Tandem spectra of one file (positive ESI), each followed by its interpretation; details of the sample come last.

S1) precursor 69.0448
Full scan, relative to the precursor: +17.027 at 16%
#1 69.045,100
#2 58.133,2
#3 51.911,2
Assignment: Best ion formula, uncertain: C3H5N2+. Possibly formed in the source. It comes off at 25.4 min. Collision energy 53.

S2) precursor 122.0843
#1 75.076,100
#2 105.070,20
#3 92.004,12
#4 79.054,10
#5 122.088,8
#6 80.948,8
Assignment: Small ions: 79.054 C6H7+. No formula scored well. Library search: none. The spectrum may be mixed. It comes off at 25.3 min. Collision energy 53.

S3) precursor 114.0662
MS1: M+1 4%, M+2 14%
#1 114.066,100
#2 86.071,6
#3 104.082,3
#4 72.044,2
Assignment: Likely Creatinine, CN1CC(=O)NC1=N (C4H7N3O, [M+H]+). It comes off at 25.4 min. Collision energy 53.
Possible structures (probability): Creatinine, CN1CC(=O)NC1=N as [M+H]+, p=0.71; Creatine, CN(CC(=O)O)C(=N)N as [M+H-H2O]+, p=0.05; not listed, p=0.24
Assigned peaks: m/z 114.066 precursor; m/z 86.071 C3H8N3+ loss of CO; m/z 72.044 C3H6NO+ loss of CH2N2

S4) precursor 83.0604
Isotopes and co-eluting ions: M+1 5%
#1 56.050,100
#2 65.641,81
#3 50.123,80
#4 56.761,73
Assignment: Composition C4H7N2+; not identified further. This scan alone may not settle the call. Some main peaks are unassigned, so the spectrum may be mixed. It comes off at 25.3 min. Collision energy 53.

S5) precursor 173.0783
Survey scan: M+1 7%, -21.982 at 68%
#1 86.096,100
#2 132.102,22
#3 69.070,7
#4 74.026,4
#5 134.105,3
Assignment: No formula scored well. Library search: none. It comes off at 25.3 min. Collision energy 53.

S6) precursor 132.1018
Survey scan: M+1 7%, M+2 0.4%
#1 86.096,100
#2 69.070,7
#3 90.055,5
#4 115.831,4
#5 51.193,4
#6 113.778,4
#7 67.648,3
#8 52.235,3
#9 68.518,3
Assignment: Tentatively Leucine, CC(C)CC(N)C(=O)O or a related isomer (C6H13NO2, [M+H]+). Class: Carboxylic acids and derivatives. It comes off at 25.3 min. Collision energy 53.
Possible structures for C6H13NO2 [M+H]+ (probability): Leucine, CC(C)CC(N)C(=O)O, p=0.39; Isoleucine, CCC(C)C(N)C(=O)O, p=0.10; not listed, p=0.51
Assigned peaks: m/z 90.055 C3H8NO2+ loss of C3H6; m/z 86.096 C5H12N+ loss of CH2O2; m/z 69.070 C5H9+ loss of CH5NO2

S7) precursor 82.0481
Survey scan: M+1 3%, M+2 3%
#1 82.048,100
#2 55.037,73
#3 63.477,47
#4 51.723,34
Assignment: Composition C4H5N2+; not identified further. What was isolated is the M+1 isotope of that ion. It comes off at 25.4 min. Collision energy 53.

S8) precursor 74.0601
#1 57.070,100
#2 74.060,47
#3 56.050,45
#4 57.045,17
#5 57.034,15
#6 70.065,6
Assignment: C3H8NO+; most likely C3H7NO as [M+H]+. No structure assigned. The spectrum may be mixed. It comes off at 25.4 min. Collision energy 53.

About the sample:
Mass spectrometer: Thermo Q Exactive Orbitrap
Study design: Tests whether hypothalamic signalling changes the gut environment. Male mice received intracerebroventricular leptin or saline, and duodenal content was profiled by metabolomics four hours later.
Run type: pooled QC
Run details: chromatography: HILIC; Merck SeQuant ZIC-HILIC (150 x 2.1 mm, 5 µm); material: Duodenum
Data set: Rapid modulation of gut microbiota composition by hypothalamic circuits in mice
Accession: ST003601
